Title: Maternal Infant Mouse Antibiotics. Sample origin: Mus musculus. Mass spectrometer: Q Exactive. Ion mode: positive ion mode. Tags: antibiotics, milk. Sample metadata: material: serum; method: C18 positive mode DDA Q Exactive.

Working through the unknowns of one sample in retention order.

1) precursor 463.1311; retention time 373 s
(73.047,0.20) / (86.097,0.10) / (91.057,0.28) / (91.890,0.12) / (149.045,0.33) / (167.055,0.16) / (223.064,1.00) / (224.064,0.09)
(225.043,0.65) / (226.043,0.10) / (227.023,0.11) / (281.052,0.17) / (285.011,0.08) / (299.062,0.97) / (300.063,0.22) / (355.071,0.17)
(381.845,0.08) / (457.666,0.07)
Small ions: 86.097 C5H12N+. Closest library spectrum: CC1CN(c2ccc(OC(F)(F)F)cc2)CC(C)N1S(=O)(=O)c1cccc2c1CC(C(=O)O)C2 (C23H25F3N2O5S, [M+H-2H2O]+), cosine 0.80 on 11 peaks; too weak to name it.

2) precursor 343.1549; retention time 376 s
(51.042,0.01) / (58.066,0.04) / (59.069,0.01) / (60.961,0.02) / (61.006,0.01) / (66.013,0.01) / (73.000,0.02) / (89.060,0.03)
(95.049,0.02) / (105.034,0.77) C7H5O+ / (106.037,0.05) / (115.950,0.02) / (133.086,0.02) / (163.076,1.00) C10H11O2+ / (164.079,0.11) / (291.145,0.02)
(312.876,0.02)
[M+H]+ of C20H22O5; best candidate, uncertain: Di(propylene glycol) dibenzoate, CC(COCC(C)OC(=O)c1ccccc1)OC(=O)c1ccccc1. Class: Benzene and substituted derivatives. Confidence 0.60.
Candidates for C20H22O5 [M+H]+, with the chance of each: Di(propylene glycol) dibenzoate, CC(COCC(C)OC(=O)c1ccccc1)OC(=O)c1ccccc1 0.60 | 2-(2-benzoyloxypropoxy)propyl benzoate, CC(COC(=O)c1ccccc1)OCC(C)OC(=O)c1ccccc1 0.11 | 3-(3-benzoyloxypropoxy)propyl benzoate, O=C(OCCCOCCCOC(=O)c1ccccc1)c1ccccc1 0.10 | 2-(1-benzoyloxypropan-2-yloxy)propyl benzoate, CC(COC(=O)c1ccccc1)OC(C)COC(=O)c1ccccc1 0.09 | none of these 0.10

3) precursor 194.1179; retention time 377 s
(58.066,0.18) C3H8N+ / (60.045,0.05) C2H6NO+ / (83.930,0.05) / (85.946,0.05) / (89.060,0.14) / (93.070,0.06) C7H9+ / (101.941,0.04) / (107.086,0.07) C8H11+ loss of C3H5NO2
(125.965,0.06) / (126.972,0.06) / (131.951,0.10) / (135.044,0.56) C8H7O2+ loss of C3H9N / (135.117,0.58) C10H15+ loss of CHNO2 / (136.048,0.04) / (136.120,0.07) / (149.962,0.14)
(172.978,0.12) / (194.118,1.00) C11H16NO2+ precursor
Best ion formula, uncertain: C11H16NO2+. Confidence 0.80.
Candidates, with the chance of each: (3-carboxyphenyl)methyl-trimethylazanium, C[N+](C)(C)Cc1cccc(C(=O)O)c1 as [M]+ 0.30 | (4-carboxyphenyl)methyl-trimethylazanium, C[N+](C)(C)Cc1ccc(C(=O)O)cc1 as [M]+ 0.17 | 1,3-Benzodioxolylbutanamine, CCC(N)Cc1ccc2c(c1)OCO2 as [M+H]+ 0.07 | none of these 0.46

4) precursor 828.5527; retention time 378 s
(57.070,0.09) C4H9+ / (67.055,0.06) C5H7+ / (71.073,0.06) / (71.086,0.06) C5H11+ / (79.054,0.06) C6H7+ / (81.070,0.08) C6H9+ / (85.101,0.03) / (86.097,0.76) C5H12N+
(87.100,0.04) / (89.060,0.03) / (91.054,0.08) C7H7+ / (93.070,0.05) C7H9+ / (95.086,0.08) C7H11+ / (105.070,0.04) / (119.086,0.03) / (131.086,0.05) C10H11+
(146.982,1.00) C2H5NaO4P+ / (184.074,0.37)
C46H80NNaO8P+; most likely C46H80NO8P as [M+Na]+. No structure assigned. Class: Glycerophospholipids. Confidence 0.81.

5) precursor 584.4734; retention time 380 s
(71.086,0.01) / (73.065,0.02) / (85.101,0.01) / (87.044,0.03) / (89.060,1.00) C4H9O2+ / (90.063,0.05) / (131.071,0.03) / (133.086,0.64) C6H13O3+
(134.089,0.03) / (177.112,0.11) C8H17O4+ / (221.138,0.01) / (283.176,0.02) / (327.201,0.02) / (371.228,0.14) C16H35O9+ / (372.232,0.02) / (420.009,0.01)
(561.175,0.01) / (574.871,0.01)
Tentatively CCCCCCCCCCCCCCOCCOCCOCCOCCOCCOCCOCCOCCO or a related isomer (C30H62O9, [M+NH4]+). Class: Organooxygen compounds. Confidence 0.60.
Candidates for C30H62O9 [M+NH4]+, with the chance of each: CCCCCCCCCCCCCCOCCOCCOCCOCCOCCOCCOCCOCCO 0.60 | none of these 0.40

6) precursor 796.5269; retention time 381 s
(59.050,0.08) C3H7O+ / (69.082,0.02) / (73.029,0.03) / (83.086,0.02) / (86.097,0.26) C5H12N+ / (87.044,0.03) / (89.060,0.08) / (113.877,0.02)
(125.000,0.04) / (133.086,0.04) / (146.982,0.10) / (162.956,0.13) C2H5KO4P+ / (184.074,1.00) / (185.077,0.07) / (219.936,0.02) / (350.950,0.02)
(359.693,0.02) / (776.049,0.02)
Probably PC 34:2, C42H80NO8P, as [M+K]+. This ion alone may not settle the call. Confidence 0.71.

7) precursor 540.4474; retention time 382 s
(73.065,0.01) / (87.044,0.03) / (89.060,1.00) / (90.063,0.04) / (107.070,0.01) / (131.070,0.01) / (133.086,0.64) / (134.089,0.04)
(177.112,0.14) / (221.139,0.02) / (239.149,0.02) / (283.175,0.04) / (327.202,0.29) C14H31O8+ / (328.205,0.05)
Tentatively CCCCCCCCCCCCCCOCCOCCOCCOCCOCCOCCOCCO or a related isomer (C28H58O8, [M+NH4]+). Class: Organooxygen compounds. Confidence 0.60.
Candidates for C28H58O8 [M+NH4]+, with the chance of each: CCCCCCCCCCCCCCOCCOCCOCCOCCOCCOCCOCCO 0.60 | none of these 0.40

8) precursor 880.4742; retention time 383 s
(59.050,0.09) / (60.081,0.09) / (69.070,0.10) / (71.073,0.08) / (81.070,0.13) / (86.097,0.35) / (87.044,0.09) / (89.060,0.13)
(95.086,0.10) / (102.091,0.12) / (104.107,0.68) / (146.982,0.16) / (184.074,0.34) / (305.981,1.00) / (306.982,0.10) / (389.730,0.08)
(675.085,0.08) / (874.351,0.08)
Small ions: 104.107 C5H14NO+, 102.091 C5H12NO+, 95.086 C7H11+, 89.060 C4H9O2+, 87.044 C4H7O2+, 86.097 C5H12N+, 81.070 C6H9+, 69.070 C5H9+, 60.081 C3H10N+, 59.050 C3H7O+. Commonly read as 104.107 (choline), though other structures fit.
